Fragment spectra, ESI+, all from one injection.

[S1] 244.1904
TOP (over 50%): 227.1632 [C13H23O3+ (loss of NH3)], 244.1922 [C13H26NO3+ (precursor)]
HIGH (20 to 50%): 163.1478 [C12H19+ (loss of CH7NO3)]
MID (5 to 20%): 55.0578, 72.0500, 79.0539 [C6H7+], 81.0740, 82.9981, 83.0872, 91.0524, 93.0741, 95.0851 [C7H11+], 97.0631, 101.0081, 107.0860 [C8H11+], 121.1013 [C9H13+], 125.0943, 131.0835, 143.0522, 147.1150, 149.1345, 161.0650, 181.1582 [C12H21O+ (loss of CH5NO2)], 184.0825, 198.1780, 203.0793, 226.1852
LOW (up to 5%): 181.1710
Annotation: Composition C13H26NO3+; not identified further. A better scan would help confirm this. Confidence 0.90. RT 3.2 min.

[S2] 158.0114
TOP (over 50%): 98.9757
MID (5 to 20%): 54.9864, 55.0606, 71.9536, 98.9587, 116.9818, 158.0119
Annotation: Reads as inorganic or metal-containing ion. Confidence 0.80. RT 3.4 min.

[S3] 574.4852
TOP (over 50%): 557.4548 [C36H61O4+ (loss of NH3)]
HIGH (20 to 50%): 277.2165 [C18H29O2+], 279.2335 [C18H31O2+], 539.4319
MID (5 to 20%): 187.1513, 293.2321, 295.2223, 302.2241, 373.3138, 424.3194, 460.3473, 515.3149, 521.4378 [C36H57O2+ (loss of 2 H2O + NH3)], 556.4388
LOW (up to 5%): 135.1141, 159.1160, 161.1254, 209.1702, 249.1815, 251.2041, 259.1996, 265.2208, 329.2527, 431.3621, 455.3534, 459.3367, 487.3843, 539.4545
Annotation: Composition C36H64NO4+; not identified further. A better scan would help confirm this. Confidence 0.93. RT 3.5 min.

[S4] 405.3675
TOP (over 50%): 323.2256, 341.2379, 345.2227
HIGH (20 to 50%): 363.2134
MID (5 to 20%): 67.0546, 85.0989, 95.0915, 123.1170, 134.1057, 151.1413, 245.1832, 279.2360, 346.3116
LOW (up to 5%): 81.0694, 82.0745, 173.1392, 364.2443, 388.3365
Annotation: Small ions: 123.1170 C9H15+, 67.0546 C5H7+. RT 3.2 min.

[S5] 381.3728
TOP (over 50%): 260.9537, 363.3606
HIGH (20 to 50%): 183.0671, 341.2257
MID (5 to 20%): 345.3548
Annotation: C25H49O2+; most likely C25H48O2 as [M+H]+. No structure assigned. RT 3.2 min.

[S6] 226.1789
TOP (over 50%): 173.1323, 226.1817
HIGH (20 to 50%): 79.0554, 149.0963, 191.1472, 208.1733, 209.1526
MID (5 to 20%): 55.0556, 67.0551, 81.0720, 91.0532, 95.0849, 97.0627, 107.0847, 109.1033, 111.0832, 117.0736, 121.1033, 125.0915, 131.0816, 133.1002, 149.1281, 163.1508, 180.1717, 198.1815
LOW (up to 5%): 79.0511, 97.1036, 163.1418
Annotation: Tentative composition C13H24NO2+. A better scan would help confirm this. RT 3.2 min.

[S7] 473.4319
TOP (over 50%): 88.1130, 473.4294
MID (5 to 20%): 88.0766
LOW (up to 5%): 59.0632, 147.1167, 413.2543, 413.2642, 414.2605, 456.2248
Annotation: Ranked ion formulas (unconfirmed): C27H57N2O4+ (64% of fragment height). Small ions: 88.1130 C5H14N+, 88.0766 C4H10NO+. RT 3.3 min.

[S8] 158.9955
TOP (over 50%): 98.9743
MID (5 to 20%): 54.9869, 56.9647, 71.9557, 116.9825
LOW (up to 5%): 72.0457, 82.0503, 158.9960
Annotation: Reads as inorganic or metal-containing ion. Confidence 0.80. RT 3.5 min.

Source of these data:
Organism: Homo sapiens
This injection: clinical group: control; material: plasma
Data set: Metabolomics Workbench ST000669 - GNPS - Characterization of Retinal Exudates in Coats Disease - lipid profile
Keywords: Metabolomics Workbench, ST000669, MS analysis
